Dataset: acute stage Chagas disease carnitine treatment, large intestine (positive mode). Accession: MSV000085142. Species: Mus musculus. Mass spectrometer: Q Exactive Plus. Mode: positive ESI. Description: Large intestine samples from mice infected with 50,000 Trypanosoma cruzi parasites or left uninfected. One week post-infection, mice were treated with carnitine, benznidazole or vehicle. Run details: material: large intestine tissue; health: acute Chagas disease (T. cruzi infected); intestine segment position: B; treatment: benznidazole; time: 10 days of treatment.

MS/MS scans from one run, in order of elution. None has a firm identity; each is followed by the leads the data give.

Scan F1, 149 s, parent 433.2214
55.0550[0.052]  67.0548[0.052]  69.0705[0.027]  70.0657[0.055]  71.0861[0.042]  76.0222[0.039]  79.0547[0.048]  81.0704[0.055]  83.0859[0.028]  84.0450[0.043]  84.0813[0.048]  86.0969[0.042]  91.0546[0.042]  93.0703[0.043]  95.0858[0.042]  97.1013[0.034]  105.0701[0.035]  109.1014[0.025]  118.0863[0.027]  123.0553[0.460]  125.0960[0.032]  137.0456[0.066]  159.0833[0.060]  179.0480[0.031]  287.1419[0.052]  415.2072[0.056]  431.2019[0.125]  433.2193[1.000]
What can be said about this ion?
Fragments with one fitting formula: 118.0863 C5H12NO2+, 109.1014 C8H13+, 105.0701 C8H9+, 97.1013 C7H13+, 95.0858 C7H11+, 93.0703 C7H9+, 91.0546 C7H7+, 86.0969 C5H12N+, 84.0813 C5H10N+, 84.0450 C4H6NO+, 83.0859 C6H11+, 81.0704 C6H9+, 79.0547 C6H7+, 71.0861 C5H11+, 70.0657 C4H8N+, 69.0705 C5H9+, 67.0548 C5H7+, 55.0550 C4H7+.

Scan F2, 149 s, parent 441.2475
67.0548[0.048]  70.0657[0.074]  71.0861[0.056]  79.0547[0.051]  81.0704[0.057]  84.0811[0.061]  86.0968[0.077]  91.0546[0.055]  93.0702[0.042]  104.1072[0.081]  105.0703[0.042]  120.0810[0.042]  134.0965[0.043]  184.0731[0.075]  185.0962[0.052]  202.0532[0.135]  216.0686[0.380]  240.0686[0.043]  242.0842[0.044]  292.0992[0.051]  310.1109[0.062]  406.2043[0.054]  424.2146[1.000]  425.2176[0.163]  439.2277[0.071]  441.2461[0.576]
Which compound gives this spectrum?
Fragments with one fitting formula: 104.1072 C5H14NO+, 91.0546 C7H7+, 86.0968 C5H12N+, 84.0811 C5H10N+, 81.0704 C6H9+, 79.0547 C6H7+, 71.0861 C5H11+, 70.0657 C4H8N+.

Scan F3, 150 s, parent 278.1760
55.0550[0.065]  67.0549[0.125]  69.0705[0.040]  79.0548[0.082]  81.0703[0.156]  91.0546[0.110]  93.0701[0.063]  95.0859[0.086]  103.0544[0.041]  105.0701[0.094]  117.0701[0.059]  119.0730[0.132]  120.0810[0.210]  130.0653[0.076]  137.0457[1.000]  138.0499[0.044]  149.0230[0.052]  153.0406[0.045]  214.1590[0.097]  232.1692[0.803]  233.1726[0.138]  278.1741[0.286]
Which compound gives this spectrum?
C16H24NO3+; most likely C16H23NO3 as [M+H]+. No structure assigned.
Annotated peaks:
  55.0550 C4H7+
  67.0549 C5H7+
  69.0705 C5H9+
  79.0548 C6H7+
  81.0703 C6H9+
  91.0546 C7H7+
  93.0701 C7H9+
  95.0859 C7H11+
  103.0544 C8H7+
  105.0701 C8H9+
  117.0701 C9H9+
  119.0730 C8H9N+•
  120.0810 C8H10N+
  130.0653 C9H8N+
  149.0230 C8H5O3+
  214.1590 C15H20N+ (CH2O2 + H2O lost)
  232.1692 C15H22NO+ (CH2O2 lost)
  278.1741 C16H24NO3+ (precursor)

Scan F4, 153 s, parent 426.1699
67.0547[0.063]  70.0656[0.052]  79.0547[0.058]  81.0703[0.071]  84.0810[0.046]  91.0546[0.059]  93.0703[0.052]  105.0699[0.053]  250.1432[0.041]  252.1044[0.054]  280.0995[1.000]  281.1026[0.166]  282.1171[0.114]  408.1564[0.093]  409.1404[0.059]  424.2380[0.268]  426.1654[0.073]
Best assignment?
Ion formula probably C19H28N3O6S+.
Annotated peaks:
  67.0547 C5H7+
  70.0656 C4H8N+
  79.0547 C6H7+
  81.0703 C6H9+
  84.0810 C5H10N+
  91.0546 C7H7+
  93.0703 C7H9+
  105.0699 C8H9+
  250.1432 C14H20NO3+
  280.0995 C14H18NO3S+
  282.1171 C14H20NO3S+
  426.1654 C19H28N3O6S+ (precursor)

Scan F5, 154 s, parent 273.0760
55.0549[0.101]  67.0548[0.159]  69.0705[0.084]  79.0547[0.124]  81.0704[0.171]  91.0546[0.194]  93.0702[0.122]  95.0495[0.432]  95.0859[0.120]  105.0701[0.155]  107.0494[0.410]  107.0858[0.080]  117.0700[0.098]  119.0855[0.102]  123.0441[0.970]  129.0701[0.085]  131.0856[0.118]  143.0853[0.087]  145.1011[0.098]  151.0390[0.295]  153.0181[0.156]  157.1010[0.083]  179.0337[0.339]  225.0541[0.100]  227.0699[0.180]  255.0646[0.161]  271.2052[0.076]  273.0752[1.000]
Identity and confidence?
C15H13O5+; most likely C15H12O5 as [M+H]+. No structure assigned. A better scan would help confirm this.
Chance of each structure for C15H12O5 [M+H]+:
  0.18 naringenin, O=C1CC(c2ccc(O)cc2)Oc2cc(O)cc(O)c21
  0.10 BIDD:ER0071, O=C1c2c(O)cc(O)cc2OCC1c1ccc(O)cc1
  0.09 Naringenin chalcone, O=C(C=Cc1ccc(O)cc1)c1c(O)cc(O)cc1O
  0.63 something else
Annotated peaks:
  55.0549 C4H7+
  67.0548 C5H7+
  79.0547 C6H7+
  91.0546 C7H7+
  93.0702 C7H9+
  95.0495 C6H7O+
  105.0701 C8H9+
  107.0494 C7H7O+
  117.0700 C9H9+
  123.0441 C7H7O2+
  129.0701 C10H9+
  143.0853 C11H11+
  151.0390 C8H7O3+
  153.0181 C7H5O4+
  157.1010 C12H13+
  179.0337 C9H7O4+ (C6H6O lost)
  225.0541 C14H9O3+ (CH4O2 lost)
  227.0699 C14H11O3+ (CH2O2 lost)
  255.0646 C15H11O4+ (H2O lost)
  273.0752 C15H13O5+ (precursor)

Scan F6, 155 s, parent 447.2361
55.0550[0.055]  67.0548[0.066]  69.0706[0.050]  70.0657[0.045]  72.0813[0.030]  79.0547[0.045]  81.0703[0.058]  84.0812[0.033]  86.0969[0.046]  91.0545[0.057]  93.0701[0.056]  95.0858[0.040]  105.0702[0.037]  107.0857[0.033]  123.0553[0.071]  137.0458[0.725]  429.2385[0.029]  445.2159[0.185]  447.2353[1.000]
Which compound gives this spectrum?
Fragments with one fitting formula: 105.0702 C8H9+, 95.0858 C7H11+, 93.0701 C7H9+, 91.0545 C7H7+, 86.0969 C5H12N+, 81.0703 C6H9+, 79.0547 C6H7+, 70.0657 C4H8N+, 69.0706 C5H9+, 67.0548 C5H7+, 55.0550 C4H7+.

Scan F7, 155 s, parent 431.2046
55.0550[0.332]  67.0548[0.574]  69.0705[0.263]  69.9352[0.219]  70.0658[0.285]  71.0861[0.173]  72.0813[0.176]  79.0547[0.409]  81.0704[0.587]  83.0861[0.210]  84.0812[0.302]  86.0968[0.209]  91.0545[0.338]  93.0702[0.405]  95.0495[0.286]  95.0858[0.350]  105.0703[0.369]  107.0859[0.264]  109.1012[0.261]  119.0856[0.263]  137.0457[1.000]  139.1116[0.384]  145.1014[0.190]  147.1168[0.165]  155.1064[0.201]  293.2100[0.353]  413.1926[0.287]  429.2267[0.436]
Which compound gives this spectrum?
Fragments with one fitting formula: 147.1168 C11H15+, 145.1014 C11H13+, 119.0856 C9H11+, 109.1012 C8H13+, 107.0859 C8H11+, 105.0703 C8H9+, 95.0858 C7H11+, 95.0495 C6H7O+, 93.0702 C7H9+, 91.0545 C7H7+, 86.0968 C5H12N+, 84.0812 C5H10N+, 83.0861 C6H11+, 81.0704 C6H9+, 79.0547 C6H7+, 72.0813 C4H10N+, 71.0861 C5H11+, 70.0658 C4H8N+, 69.0705 C5H9+, 67.0548 C5H7+, 55.0550 C4H7+. Commonly read as 91.0545 (benzyl or tropylium), 84.0812 (lysine or pipecolate immonium), 70.0658 (proline immonium), though other structures fit.

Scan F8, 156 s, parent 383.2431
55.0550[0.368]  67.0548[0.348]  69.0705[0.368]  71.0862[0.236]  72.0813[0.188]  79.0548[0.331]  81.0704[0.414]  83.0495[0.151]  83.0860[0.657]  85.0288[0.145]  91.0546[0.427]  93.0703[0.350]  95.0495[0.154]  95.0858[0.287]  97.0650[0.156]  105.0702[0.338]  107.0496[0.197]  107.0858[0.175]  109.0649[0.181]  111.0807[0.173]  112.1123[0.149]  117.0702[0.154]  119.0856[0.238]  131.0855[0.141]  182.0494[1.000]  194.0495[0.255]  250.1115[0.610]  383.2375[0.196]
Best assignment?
Fragments with one fitting formula: 131.0855 C10H11+, 119.0856 C9H11+, 117.0702 C9H9+, 112.1123 C7H14N+, 111.0807 C7H11O+, 109.0649 C7H9O+, 107.0858 C8H11+, 107.0496 C7H7O+, 105.0702 C8H9+, 97.0650 C6H9O+, 95.0858 C7H11+, 95.0495 C6H7O+, 93.0703 C7H9+, 91.0546 C7H7+, 85.0288 C4H5O2+, 83.0860 C6H11+, 83.0495 C5H7O+, 81.0704 C6H9+, 79.0548 C6H7+, 72.0813 C4H10N+, 71.0862 C5H11+, 69.0705 C5H9+, 67.0548 C5H7+, 55.0550 C4H7+. Commonly read as 91.0546 (benzyl or tropylium), though other structures fit.
